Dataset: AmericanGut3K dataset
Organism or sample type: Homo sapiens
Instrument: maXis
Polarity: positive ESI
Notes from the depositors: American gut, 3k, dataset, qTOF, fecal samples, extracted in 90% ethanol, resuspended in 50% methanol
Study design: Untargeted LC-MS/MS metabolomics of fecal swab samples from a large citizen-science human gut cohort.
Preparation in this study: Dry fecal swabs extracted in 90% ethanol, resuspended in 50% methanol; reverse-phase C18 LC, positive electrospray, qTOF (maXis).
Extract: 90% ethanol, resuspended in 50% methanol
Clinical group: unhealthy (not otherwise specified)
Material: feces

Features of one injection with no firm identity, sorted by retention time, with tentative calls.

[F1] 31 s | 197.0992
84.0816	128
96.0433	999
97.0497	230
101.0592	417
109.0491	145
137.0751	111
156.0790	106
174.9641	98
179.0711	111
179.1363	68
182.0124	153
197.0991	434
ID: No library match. No formula scored well.

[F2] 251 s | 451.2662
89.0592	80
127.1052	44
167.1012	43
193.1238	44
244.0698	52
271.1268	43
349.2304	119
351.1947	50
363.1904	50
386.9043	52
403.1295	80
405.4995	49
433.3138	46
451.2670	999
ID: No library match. No formula scored well. Small ions: 89.0592 C4H9O2+.

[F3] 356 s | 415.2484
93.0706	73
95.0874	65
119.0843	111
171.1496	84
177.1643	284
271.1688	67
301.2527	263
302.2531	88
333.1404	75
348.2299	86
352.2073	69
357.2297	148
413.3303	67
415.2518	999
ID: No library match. No formula scored well. Small ions: 171.1496 C9H19N2O+, 93.0706 C7H9+.
